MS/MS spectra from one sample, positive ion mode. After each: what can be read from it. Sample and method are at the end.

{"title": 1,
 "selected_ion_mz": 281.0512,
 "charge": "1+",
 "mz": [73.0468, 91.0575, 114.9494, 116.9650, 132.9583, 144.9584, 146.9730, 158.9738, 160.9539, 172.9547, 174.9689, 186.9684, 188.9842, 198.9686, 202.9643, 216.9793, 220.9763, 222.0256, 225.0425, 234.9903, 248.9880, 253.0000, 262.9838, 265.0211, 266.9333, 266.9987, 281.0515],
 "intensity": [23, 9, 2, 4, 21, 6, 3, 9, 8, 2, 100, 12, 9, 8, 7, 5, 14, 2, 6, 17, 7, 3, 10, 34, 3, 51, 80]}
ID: Likely siloxane background ion. RT 0.8 min. CE 32.

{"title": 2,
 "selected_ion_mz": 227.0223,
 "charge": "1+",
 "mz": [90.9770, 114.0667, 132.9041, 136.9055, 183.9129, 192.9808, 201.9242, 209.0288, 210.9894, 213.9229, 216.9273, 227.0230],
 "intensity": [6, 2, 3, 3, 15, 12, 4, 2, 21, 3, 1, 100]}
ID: Likely inorganic or metal-containing ion. The spectrum may be mixed. RT 0.8 min. CE 32.

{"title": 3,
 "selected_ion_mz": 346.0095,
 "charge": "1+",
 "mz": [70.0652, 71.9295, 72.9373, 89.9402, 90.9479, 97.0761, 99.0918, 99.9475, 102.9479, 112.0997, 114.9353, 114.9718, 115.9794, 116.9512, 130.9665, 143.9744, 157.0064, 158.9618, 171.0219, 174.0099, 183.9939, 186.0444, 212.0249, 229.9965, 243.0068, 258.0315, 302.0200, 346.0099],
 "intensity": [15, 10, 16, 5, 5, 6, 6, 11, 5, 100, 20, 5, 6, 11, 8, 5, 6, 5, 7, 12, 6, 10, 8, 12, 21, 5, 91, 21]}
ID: Likely iron adduct ion: FeC10H14N2O8+. RT 0.8 min. CE 32.

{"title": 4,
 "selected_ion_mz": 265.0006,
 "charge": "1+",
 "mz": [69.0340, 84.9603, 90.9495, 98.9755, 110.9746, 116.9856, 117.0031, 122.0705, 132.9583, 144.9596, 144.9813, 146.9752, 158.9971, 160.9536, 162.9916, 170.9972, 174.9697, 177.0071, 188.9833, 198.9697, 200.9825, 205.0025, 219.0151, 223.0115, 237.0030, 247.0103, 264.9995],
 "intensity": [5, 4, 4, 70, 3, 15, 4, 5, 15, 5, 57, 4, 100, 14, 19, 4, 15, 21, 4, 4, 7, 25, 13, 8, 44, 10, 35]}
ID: Likely inorganic or metal-containing ion. A better scan would help confirm this. The spectrum may be mixed. RT 0.8 min. CE 32.

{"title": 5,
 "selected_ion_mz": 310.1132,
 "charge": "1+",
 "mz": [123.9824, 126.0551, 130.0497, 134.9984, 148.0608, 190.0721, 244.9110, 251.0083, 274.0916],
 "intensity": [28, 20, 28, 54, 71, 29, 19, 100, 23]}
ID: C11H20NO9+; most likely C11H19NO9 as [M+H]+. No structure assigned. Some main peaks are unassigned, so the spectrum may be mixed. The spectrum may be mixed. RT 0.8 min. CE 32.

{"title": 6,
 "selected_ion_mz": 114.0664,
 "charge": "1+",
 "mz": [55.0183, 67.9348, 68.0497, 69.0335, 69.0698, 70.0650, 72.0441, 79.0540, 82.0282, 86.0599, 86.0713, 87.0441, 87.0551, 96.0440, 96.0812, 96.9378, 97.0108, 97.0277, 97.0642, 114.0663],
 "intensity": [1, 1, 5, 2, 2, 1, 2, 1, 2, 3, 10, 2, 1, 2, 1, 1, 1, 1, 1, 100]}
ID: Likely Creatinine, CN1CC(=O)NC1=N or a close isomer (C4H7N3O, [M+H]+). RT 0.8 min. CE 32.

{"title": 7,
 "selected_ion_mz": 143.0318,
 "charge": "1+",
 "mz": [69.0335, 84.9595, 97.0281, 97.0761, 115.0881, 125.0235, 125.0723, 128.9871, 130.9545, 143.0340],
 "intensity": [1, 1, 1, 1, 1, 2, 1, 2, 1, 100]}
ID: C6H7O4+; most likely C6H6O4 as [M+H]+. No structure assigned. The spectrum may be mixed. RT 0.8 min. CE 32.

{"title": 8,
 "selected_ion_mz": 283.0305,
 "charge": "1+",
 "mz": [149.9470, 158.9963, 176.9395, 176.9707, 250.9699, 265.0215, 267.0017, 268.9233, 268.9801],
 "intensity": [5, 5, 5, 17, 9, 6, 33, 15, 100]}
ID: Likely inorganic or metal-containing ion. The spectrum may be mixed. RT 0.8 min. CE 32.

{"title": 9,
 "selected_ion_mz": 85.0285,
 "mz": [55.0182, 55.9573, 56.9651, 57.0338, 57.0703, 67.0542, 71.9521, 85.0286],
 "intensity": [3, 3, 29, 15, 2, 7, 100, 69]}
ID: The ion is C4H5O2+. A better scan would help confirm this. The spectrum may be mixed. RT 0.8 min. CE 32.

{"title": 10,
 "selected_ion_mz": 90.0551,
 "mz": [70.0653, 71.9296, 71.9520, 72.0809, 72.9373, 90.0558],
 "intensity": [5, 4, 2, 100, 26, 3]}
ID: Tentative composition C3H8NO2+. Some main peaks are unassigned, so the spectrum may be mixed. The spectrum may be mixed. RT 0.8 min. CE 32.

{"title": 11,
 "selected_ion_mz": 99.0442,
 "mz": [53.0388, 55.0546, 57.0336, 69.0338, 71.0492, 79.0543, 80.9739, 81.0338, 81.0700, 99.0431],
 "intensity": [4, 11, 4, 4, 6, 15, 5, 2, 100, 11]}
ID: C5H7O2+; most likely C5H6O2 as [M+H]+. No structure assigned. The spectrum may be mixed. RT 0.8 min. CE 32.

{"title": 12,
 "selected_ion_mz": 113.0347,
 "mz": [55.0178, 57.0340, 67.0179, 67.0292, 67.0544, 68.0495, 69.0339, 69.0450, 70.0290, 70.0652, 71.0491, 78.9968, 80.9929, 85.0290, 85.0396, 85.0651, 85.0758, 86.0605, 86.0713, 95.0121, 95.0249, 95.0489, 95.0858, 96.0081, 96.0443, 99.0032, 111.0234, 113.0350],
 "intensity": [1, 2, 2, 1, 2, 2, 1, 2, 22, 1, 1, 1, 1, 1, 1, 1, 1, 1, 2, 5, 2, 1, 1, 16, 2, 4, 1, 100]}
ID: [M+H]+ of C4H4N2O2; best candidate, uncertain: Uracil, O=c1cc[nH]c(=O)[nH]1. The spectrum may be mixed. RT 0.8 min. CE 32.
Peak assignments: m/z 113.0350 precursor | m/z 96.0081 C4H2NO2+ (NH3 lost) | m/z 95.0249 C4H3N2O+ (H2O lost) | m/z 70.0290 C3H4NO+ (HNCO lost) | m/z 69.0450 C3H5N2+ (CO2 lost) | m/z 67.0292 C3H3N2+ (CH2O2 lost) | m/z 57.0340 C3H5O+ (CN2O lost) | m/z 55.0178 C3H3O+ (CH2N2O lost)
Structure candidates for C4H4N2O2 [M+H]+, most likely first: 0.67 Uracil, O=c1cc[nH]c(=O)[nH]1 | 0.33 none of these

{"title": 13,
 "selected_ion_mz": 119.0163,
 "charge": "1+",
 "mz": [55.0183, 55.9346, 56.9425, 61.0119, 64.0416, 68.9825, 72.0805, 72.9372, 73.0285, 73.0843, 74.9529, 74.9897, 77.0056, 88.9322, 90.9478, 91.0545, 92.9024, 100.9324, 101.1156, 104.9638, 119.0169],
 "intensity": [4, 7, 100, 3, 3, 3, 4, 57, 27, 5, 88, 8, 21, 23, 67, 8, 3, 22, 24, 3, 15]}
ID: The ion is C4H7O2S+. This ion alone may not settle the call. Some main peaks are unassigned, so the spectrum may be mixed. The spectrum may be mixed. RT 0.8 min. CE 32.

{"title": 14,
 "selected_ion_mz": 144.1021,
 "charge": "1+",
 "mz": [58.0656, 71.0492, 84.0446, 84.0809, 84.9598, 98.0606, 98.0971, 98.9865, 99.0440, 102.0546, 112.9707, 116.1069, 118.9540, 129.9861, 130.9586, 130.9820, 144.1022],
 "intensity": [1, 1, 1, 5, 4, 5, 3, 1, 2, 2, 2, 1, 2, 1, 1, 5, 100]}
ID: The ion is C7H14NO2+. RT 0.8 min. CE 32.
Peak assignments: m/z 144.1022 precursor | m/z 116.1069 C6H14NO+ (CO lost) | m/z 102.0546 C4H8NO2+ (C3H6 lost) | m/z 99.0440 C5H7O2+ (C2H7N lost) | m/z 98.0971 C6H12N+ (CH2O2 lost) | m/z 98.0606 C5H8NO+ (C2H6O lost) | m/z 84.0809 C5H10N+ (C2H4O2 lost) | m/z 84.0446 C4H6NO+ (C3H8O lost) | m/z 71.0492 C4H7O+ (C3H7NO lost) | m/z 58.0656 C3H8N+ (C4H6O2 lost)

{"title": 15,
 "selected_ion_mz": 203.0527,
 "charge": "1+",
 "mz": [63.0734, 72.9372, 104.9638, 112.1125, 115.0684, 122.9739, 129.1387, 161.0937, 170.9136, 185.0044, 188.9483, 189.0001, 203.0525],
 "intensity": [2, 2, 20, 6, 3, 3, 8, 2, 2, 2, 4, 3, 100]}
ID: Tentative composition C6H12NaO6+. A better scan would help confirm this. RT 0.8 min. CE 32.

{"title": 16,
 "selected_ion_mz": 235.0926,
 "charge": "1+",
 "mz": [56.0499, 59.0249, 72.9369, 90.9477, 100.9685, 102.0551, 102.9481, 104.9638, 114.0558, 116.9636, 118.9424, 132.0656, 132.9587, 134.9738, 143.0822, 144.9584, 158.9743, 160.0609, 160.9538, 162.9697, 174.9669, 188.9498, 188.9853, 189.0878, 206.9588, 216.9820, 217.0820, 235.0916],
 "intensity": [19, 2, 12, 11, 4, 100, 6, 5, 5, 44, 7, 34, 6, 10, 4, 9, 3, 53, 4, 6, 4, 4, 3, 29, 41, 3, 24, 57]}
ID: [M+H]+ of C8H14N2O6; best candidate, uncertain: Ethylenediaminetriacetic acid, O=C(O)CNCCN(CC(=O)O)CC(=O)O. Class: Carboxylic acids and derivatives. RT 0.8 min. CE 32.
Peak assignments: m/z 235.0916 precursor | m/z 217.0820 C8H13N2O5+ (H2O lost) | m/z 189.0878 C7H13N2O4+ (CH2O2 lost) | m/z 160.0609 C6H10NO4+ (C2H5NO2 lost) | m/z 143.0822 C6H11N2O2+ (C2H4O4 lost) | m/z 132.0656 C5H10NO3+ (C3H5NO3 lost) | m/z 114.0558 C5H8NO2+ (C3H7NO4 lost) | m/z 102.0551 C4H8NO2+ (C4H7NO4 lost) | m/z 56.0499 C3H6N+ (C5H9NO6 lost)
Structure candidates for C8H14N2O6 [M+H]+, most likely first: 0.54 Ethylenediaminetriacetic acid, O=C(O)CNCCN(CC(=O)O)CC(=O)O | 0.46 none of these

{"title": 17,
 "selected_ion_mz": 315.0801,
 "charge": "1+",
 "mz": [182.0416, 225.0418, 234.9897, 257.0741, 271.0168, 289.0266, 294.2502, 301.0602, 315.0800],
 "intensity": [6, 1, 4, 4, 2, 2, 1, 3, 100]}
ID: [M+Na]+ of C10H16N2O8, probably EDTA, O=C(O)CN(CCN(CC(=O)O)CC(=O)O)CC(=O)O. Class: Carboxylic acids and derivatives. RT 0.8 min. CE 32.
Peak assignments: m/z 315.0800 precursor | m/z 271.0168 C7H8N2NaO8+ (C3H8 lost) | m/z 257.0741 C8H14N2NaO6+ (C2H2O2 lost) | m/z 182.0416 C6H9NNaO4+ (C4H7NO4 lost)
Structure candidates for C10H16N2O8 [M+Na]+, most likely first: 0.74 EDTA, O=C(O)CN(CCN(CC(=O)O)CC(=O)O)CC(=O)O | 0.04 CC(=O)ON(CCN(CC(=O)O)CC(=O)O)CC(=O)O | 0.04 O=COCN(CCN(CC(=O)O)CC(=O)O)CC(=O)O | 0.18 none of these

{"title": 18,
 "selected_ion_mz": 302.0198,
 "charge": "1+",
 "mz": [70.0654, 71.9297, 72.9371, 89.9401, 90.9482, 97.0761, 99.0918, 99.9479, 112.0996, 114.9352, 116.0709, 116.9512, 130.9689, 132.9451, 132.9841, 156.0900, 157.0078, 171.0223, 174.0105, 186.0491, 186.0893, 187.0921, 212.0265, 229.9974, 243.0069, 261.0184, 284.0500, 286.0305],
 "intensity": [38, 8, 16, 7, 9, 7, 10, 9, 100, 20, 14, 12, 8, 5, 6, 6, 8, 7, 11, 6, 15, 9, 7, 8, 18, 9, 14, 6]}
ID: Fragments with one fitting formula: 116.0709 C5H10NO2+, 99.0918 C5H11N2+, 97.0761 C5H9N2+, 70.0654 C4H8N+. Often a marker: 70.0654 (proline immonium); isomers are possible. RT 0.8 min. CE 32.

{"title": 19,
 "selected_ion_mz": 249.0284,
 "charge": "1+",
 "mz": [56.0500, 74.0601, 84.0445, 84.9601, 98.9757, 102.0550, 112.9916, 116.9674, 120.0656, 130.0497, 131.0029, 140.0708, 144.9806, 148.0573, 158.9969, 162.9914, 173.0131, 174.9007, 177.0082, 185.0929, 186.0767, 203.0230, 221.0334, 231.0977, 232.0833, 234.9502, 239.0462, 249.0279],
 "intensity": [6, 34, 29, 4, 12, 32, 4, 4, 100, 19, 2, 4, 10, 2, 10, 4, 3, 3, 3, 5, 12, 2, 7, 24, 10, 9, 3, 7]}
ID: Fragments with one fitting formula: 130.0497 C5H8NO3+, 102.0550 C4H8NO2+, 84.0445 C4H6NO+, 74.0601 C3H8NO+, 56.0500 C3H6N+. Often a marker: 84.0445 (glutamate or glutamine fragment); isomers are possible. The spectrum may be mixed. RT 0.9 min. CE 32.

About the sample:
Organism: Homo sapiens
Acquired on: Thermo Q Exactive HF-X Orbitrap
Run type: standard
Material: NIST SRM 1950 blood plasma
Run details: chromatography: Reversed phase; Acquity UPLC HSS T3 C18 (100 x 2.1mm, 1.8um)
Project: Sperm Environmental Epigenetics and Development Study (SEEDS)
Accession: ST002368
